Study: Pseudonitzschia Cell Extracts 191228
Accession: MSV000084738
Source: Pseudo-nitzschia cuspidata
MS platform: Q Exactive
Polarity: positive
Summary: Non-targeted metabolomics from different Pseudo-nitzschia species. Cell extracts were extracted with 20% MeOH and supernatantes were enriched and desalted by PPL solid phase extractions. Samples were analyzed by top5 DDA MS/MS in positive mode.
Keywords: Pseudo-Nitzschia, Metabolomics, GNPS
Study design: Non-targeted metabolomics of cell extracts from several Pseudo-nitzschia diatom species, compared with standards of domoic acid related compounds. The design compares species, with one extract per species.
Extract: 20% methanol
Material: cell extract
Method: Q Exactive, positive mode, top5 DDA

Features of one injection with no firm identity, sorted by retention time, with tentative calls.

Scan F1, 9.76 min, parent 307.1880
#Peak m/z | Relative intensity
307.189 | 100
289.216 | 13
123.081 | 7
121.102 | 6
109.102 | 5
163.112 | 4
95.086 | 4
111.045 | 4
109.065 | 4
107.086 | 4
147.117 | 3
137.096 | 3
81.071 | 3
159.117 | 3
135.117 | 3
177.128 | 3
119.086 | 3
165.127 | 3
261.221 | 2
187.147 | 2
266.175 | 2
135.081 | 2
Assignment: C16H28NaO4+; most likely C16H28O4 as [M+Na]+. No structure assigned. Estimated probability 0.84.
Annotated peaks: 81.071 C6H9+; 95.086 C7H11+; 107.086 C8H11+; 109.065 C7H9O+; 109.102 C8H13+; 111.045 C6H7O2+; 119.086 C9H11+; 121.102 C9H13+; 123.081 C8H11O+; 135.081 C9H11O+; 135.117 C10H15+; 137.096 C9H13O+; 147.117 C11H15+; 159.117 C12H15+; 163.112 C11H15O+; 165.127 C11H17O+; 177.128 C12H17O+; 307.189 precursor

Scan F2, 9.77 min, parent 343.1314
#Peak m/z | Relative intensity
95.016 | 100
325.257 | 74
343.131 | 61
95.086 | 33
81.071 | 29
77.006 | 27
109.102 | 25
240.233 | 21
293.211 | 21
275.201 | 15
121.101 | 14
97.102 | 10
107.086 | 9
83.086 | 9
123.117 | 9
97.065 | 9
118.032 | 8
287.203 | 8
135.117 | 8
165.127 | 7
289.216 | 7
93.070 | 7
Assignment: Small ions: 165.127 C11H17O+, 135.117 C10H15+, 123.117 C9H15+, 121.101 C9H13+, 109.102 C8H13+, 107.086 C8H11+, 97.102 C7H13+, 97.065 C6H9O+, 95.086 C7H11+, 93.070 C7H9+, 83.086 C6H11+, 81.071 C6H9+. Formula: undetermined. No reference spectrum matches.

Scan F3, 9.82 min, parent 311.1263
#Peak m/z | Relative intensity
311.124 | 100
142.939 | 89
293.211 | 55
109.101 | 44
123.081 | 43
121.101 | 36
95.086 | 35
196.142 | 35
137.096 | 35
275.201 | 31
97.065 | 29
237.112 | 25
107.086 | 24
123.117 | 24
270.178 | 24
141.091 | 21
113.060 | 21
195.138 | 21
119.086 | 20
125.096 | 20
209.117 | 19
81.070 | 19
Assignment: Small ions: 141.091 C8H13O2+, 125.096 C8H13O+, 123.081 C8H11O+, 121.101 C9H13+, 119.086 C9H11+, 113.060 C6H9O2+, 109.101 C8H13+, 107.086 C8H11+, 97.065 C6H9O+, 95.086 C7H11+, 81.070 C6H9+. Formula: undetermined. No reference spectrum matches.

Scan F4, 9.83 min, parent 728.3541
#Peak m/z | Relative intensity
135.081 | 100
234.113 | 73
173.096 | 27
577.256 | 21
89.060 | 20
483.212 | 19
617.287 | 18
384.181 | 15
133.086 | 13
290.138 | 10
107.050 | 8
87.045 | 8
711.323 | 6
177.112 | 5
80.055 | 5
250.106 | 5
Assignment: C41H50N3O9+; most likely C41H46N2O9 as [M+NH4]+. No structure assigned. Class: Benzene and substituted derivatives. Estimated probability 0.87.
Annotated peaks: 87.045 C4H7O2+; 107.050 C7H7O+; 135.081 C9H11O+; 173.096 C12H13O+; 234.113 C13H16NO3+; 384.181 C22H26NO5+; 577.256 C32H37N2O8+; 617.287 C35H41N2O8+

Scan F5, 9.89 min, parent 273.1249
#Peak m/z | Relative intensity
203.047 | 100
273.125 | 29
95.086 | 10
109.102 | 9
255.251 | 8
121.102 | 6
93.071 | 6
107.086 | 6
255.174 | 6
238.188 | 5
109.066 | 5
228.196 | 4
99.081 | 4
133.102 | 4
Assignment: Best ion formula, uncertain: C13H22O4P+. Estimated probability 0.60.
Annotated peaks: 93.071 C7H9+; 95.086 C7H11+; 99.081 C6H11O+; 107.086 C8H11+; 109.066 C7H9O+; 109.102 C8H13+; 121.102 C9H13+; 133.102 C10H13+; 203.047 C8H12O4P+; 273.125 precursor

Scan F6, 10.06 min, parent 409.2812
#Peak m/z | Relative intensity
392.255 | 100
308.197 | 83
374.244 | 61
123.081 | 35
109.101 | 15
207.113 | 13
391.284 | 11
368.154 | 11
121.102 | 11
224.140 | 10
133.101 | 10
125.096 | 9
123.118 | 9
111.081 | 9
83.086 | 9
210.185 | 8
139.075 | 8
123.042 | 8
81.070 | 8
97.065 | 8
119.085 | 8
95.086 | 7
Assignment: Best ion formula, uncertain: C21H37N4O4+. This ion alone may not settle the call. Estimated probability 0.81.
Annotated peaks: 81.070 C6H9+; 83.086 C6H11+; 95.086 C7H11+; 97.065 C6H9O+; 109.101 C8H13+; 111.081 C7H11O+; 119.085 C9H11+; 121.102 C9H13+; 123.081 C8H11O+; 123.118 C9H15+; 125.096 C8H13O+; 133.101 C10H13+; 139.075 C8H11O2+; 207.113 C11H15N2O2+; 224.140 C11H18N3O2+; 374.244 C21H32N3O3+; 392.255 C21H34N3O4+

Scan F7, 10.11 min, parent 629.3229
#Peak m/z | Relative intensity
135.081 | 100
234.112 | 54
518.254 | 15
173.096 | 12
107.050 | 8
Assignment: C37H45N2O7+; most likely C37H41NO7 as [M+NH4]+. No structure assigned. Estimated probability 0.86.
Ranked candidates for C37H41NO7 [M+NH4]+: CC(C)(c1ccc(O)cc1)c1ccc(OCC(O)COc2ccc(C(C)(C)c3ccc(OCC4CNC(=O)O4)cc3)cc2)cc1 (in silico): 0.19; none of these: 0.81
Annotated peaks: 107.050 C7H7O+; 135.081 C9H11O+; 173.096 C12H13O+; 234.112 C13H16NO3+; 518.254 C31H36NO6+

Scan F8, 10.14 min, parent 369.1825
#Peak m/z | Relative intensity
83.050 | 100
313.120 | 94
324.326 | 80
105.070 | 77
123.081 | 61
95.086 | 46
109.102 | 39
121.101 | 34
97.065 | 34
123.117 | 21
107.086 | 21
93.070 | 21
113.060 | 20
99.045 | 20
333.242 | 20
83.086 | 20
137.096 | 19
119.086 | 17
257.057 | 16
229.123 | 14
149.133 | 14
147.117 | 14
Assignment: Precursor loses C4H8 to 313.120. Small ions: 149.133 C11H17+, 147.117 C11H15+, 137.096 C9H13O+, 123.117 C9H15+, 123.081 C8H11O+, 121.101 C9H13+, 119.086 C9H11+, 113.060 C6H9O2+, 109.102 C8H13+, 107.086 C8H11+, 105.070 C8H9+, 99.045 C5H7O2+, 97.065 C6H9O+, 95.086 C7H11+, 93.070 C7H9+, 83.086 C6H11+, 83.050 C5H7O+. Formula: undetermined. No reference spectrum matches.

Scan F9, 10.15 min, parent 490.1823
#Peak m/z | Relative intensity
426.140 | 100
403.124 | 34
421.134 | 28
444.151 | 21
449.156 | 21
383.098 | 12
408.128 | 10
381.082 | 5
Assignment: Likely metal adduct ion. Estimated probability 0.61.

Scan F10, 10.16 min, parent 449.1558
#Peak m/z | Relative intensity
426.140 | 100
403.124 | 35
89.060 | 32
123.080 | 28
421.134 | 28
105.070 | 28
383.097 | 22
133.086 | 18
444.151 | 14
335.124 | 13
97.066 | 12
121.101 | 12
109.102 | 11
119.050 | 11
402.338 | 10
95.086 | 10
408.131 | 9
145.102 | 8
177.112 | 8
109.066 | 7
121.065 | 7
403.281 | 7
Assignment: Small ions: 145.102 C11H13+, 133.086 C6H13O3+, 121.101 C9H13+, 121.065 C8H9O+, 109.102 C8H13+, 109.066 C7H9O+, 105.070 C8H9+, 89.060 C4H9O2+. Possible markers: 133.086 (polyethylene glycol unit), 89.060 (polyethylene glycol unit). Formula: undetermined. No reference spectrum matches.

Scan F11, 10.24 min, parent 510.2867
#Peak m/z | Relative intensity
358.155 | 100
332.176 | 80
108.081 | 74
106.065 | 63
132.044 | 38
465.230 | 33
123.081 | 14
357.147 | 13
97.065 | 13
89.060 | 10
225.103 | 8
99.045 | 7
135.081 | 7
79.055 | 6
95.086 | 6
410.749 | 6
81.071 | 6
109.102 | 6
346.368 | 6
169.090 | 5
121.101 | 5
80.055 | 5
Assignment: Precursor loses C2H7N to 465.230. Small ions: 135.081 C9H11O+, 132.044 C8H6NO+, 123.081 C8H11O+, 109.102 C8H13+, 108.081 C7H10N+, 106.065 C7H8N+, 99.045 C5H7O2+, 97.065 C6H9O+, 95.086 C7H11+, 89.060 C4H9O2+, 79.055 C6H7+. Formula: undetermined. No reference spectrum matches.

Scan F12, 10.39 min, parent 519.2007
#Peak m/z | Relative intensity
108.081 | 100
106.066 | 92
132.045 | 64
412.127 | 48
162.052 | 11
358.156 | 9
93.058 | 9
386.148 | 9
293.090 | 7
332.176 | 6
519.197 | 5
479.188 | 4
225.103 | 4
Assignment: C29H26F3N4O2+; most likely C29H25F3N4O2 as [M+H]+. No structure assigned. Class: Benzene and substituted derivatives. Estimated probability 0.85.
Annotated peaks: 106.066 C7H8N+; 108.081 C7H10N+; 132.045 C8H6NO+; 162.052 C7H7F3N+; 225.103 C14H13N2O+; 358.156 C22H20N3O2+; 519.197 precursor

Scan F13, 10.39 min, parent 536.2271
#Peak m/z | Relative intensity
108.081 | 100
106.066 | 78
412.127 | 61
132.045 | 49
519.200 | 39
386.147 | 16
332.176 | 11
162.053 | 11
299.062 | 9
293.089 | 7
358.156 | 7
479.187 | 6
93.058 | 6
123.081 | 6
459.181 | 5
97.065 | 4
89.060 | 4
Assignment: Best ion formula, uncertain: C29H29F3N5O2+. This ion alone may not settle the call. Estimated probability 0.89.
Annotated peaks: 97.065 C6H9O+; 106.066 C7H8N+; 108.081 C7H10N+; 123.081 C8H11O+; 132.045 C8H6NO+; 162.053 C7H7F3N+; 293.089 C18H11F2N2+; 358.156 C22H20N3O2+; 386.147 C24H18F2N3+; 412.127 C22H17F3N3O2+; 459.181 C27H22F3N4+

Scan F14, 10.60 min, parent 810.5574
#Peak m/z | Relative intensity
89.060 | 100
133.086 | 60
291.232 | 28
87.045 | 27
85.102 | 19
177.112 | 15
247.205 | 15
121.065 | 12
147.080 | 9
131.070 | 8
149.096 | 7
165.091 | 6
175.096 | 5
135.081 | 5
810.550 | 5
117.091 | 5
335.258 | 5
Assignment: [M+NH4]+ of C41H76O14; a weak lead is CCCCCCCCCc1ccc(OCCOCCOCCOCCOCCOCCOCCOCCOCCOCCOCCOCCOCCO)cc1 or something close to it. Estimated probability 0.52.
Ranked candidates for C41H76O14 [M+NH4]+: CCCCCCCCCc1ccc(OCCOCCOCCOCCOCCOCCOCCOCCOCCOCCOCCOCCOCCO)cc1: 0.23; CCCCCCC(C)(C)c1ccc(OCCOCCOCCOCCOCCOCCOCCOCCOCCOCCOCCOCCOCCO)cc1: 0.05; CCC(C)CCC(CC)c1ccc(OCCOCCOCCOCCOCCOCCOCCOCCOCCOCCOCCOCCOCCO)cc1: 0.05; CCCCCC(C)(CC)c1ccc(OCCOCCOCCOCCOCCOCCOCCOCCOCCOCCOCCOCCOCCO)cc1: 0.03; none of these: 0.64
Annotated peaks: 85.102 C6H13+; 87.045 C4H7O2+; 89.060 C4H9O2+; 117.091 C6H13O2+; 121.065 C8H9O+; 131.070 C6H11O3+; 133.086 C6H13O3+; 135.081 C9H11O+; 147.080 C10H11O+; 149.096 C10H13O+; 165.091 C10H13O2+; 175.096 C8H15O4+; 177.112 C8H17O4+; 247.205 C17H27O+; 291.232 C19H31O2+; 335.258 C21H35O3+; 810.550 precursor

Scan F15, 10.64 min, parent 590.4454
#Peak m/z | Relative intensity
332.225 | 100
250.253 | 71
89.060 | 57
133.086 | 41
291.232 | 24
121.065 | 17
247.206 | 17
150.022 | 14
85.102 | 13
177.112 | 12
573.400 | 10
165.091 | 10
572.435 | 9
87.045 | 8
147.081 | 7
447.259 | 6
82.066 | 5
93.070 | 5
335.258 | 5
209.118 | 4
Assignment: Small ions: 133.086 C6H13O3+, 121.065 C8H9O+, 89.060 C4H9O2+, 87.045 C4H7O2+, 85.102 C6H13+, 82.066 C5H8N+. Possible markers: 133.086 (polyethylene glycol unit), 89.060 (polyethylene glycol unit). Formula: undetermined. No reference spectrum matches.

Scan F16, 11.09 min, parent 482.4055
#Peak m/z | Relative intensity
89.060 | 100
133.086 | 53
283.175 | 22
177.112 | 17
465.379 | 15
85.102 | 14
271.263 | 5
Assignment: C25H56NO7+; most likely C25H52O7 as [M+NH4]+. No structure assigned. Class: Organooxygen compounds. Estimated probability 0.86.
Ranked candidates for C25H52O7 [M+NH4]+: CCCCCCCCCCCCCOCCOCCOCCOCCOCCOCCO: 0.27; CCCCCCCCCCCC(C)OCCOCCOCCOCCOCCOCCO (in silico): 0.08; none of these: 0.65
Annotated peaks: 85.102 C6H13+; 465.379 C25H53O7+

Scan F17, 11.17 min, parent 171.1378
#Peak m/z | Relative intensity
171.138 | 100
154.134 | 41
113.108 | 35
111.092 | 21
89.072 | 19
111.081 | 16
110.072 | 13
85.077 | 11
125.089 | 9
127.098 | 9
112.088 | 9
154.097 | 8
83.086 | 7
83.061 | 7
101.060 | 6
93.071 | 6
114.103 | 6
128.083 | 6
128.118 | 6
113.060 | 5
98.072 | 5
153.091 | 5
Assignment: Small ions: 154.134 C8H16N3+, 128.083 C5H10N3O+, 114.103 C5H12N3+, 113.108 C6H13N2+, 113.060 C6H9O2+, 112.088 C5H10N3+, 111.092 C6H11N2+, 111.081 C7H11O+, 101.060 C5H9O2+, 98.072 C4H8N3+, 83.086 C6H11+. Formula: undetermined. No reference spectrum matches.

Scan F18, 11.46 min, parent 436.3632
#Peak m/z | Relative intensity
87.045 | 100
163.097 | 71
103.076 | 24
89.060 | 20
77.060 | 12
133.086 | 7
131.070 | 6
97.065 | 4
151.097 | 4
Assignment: Best ion formula, uncertain: C23H50NO6+. Estimated probability 0.54.
Annotated peaks: 77.060 C3H9O2+; 87.045 C4H7O2+; 97.065 C6H9O+; 103.076 C5H11O2+; 131.070 C6H11O3+; 151.097 C6H15O4+; 163.097 C7H15O4+

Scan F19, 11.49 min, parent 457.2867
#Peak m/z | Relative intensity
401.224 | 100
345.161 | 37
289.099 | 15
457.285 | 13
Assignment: C28H42O3P+; most likely C28H41O3P as [M+H]+. No structure assigned. Estimated probability 0.71.
Ranked candidates for C28H41O3P [M+H]+: CC(C)(C)c1cc(C(C)(C)C)c2op(O)oc3c(C(C)(C)C)cc(C(C)(C)C)cc3c2c1: 0.27; none of these: 0.73
Annotated peaks: 289.099 C16H18O3P+; 345.161 C20H26O3P+; 401.224 C24H34O3P+; 457.285 precursor

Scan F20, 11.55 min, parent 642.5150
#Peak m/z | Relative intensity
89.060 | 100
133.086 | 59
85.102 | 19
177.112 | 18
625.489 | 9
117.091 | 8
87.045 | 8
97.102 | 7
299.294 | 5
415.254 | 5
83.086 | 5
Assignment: [M+NH4]+ of C33H68O10; a weak lead is CCCCCCCCCCCCCCCOCCOCCOCCOCCOCCOCCOCCOCCOCCO or something close to it. Class: Organooxygen compounds. Estimated probability 0.51.
Ranked candidates for C33H68O10 [M+NH4]+: CCCCCCCCCCCCCCCOCCOCCOCCOCCOCCOCCOCCOCCOCCO: 0.51; none of these: 0.49
Annotated peaks: 83.086 C6H11+; 85.102 C6H13+; 87.045 C4H7O2+; 89.060 C4H9O2+; 97.102 C7H13+; 117.091 C6H13O2+; 133.086 C6H13O3+; 177.112 C8H17O4+; 625.489 C33H69O10+

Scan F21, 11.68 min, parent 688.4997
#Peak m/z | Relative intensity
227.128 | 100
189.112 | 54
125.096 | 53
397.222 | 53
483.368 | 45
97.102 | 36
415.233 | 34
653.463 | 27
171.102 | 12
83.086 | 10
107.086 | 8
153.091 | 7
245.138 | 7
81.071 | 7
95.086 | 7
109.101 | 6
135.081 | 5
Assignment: Best ion formula, uncertain: C37H70NO10+.
Annotated peaks: 81.071 C6H9+; 83.086 C6H11+; 95.086 C7H11+; 97.102 C7H13+; 107.086 C8H11+; 109.101 C8H13+; 125.096 C8H13O+; 135.081 C9H11O+; 153.091 C9H13O2+; 171.102 C9H15O3+; 189.112 C9H17O4+; 227.128 C12H19O4+; 245.138 C12H21O5+; 483.368 C28H51O6+; 653.463 C37H65O9+

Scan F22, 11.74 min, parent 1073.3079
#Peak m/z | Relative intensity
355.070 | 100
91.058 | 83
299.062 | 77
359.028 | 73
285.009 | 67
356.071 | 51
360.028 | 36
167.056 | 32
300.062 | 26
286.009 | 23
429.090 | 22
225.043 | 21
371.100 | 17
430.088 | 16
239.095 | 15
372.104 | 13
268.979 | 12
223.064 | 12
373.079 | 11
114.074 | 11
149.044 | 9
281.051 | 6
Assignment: Likely siloxane background ion. Estimated probability 0.95.
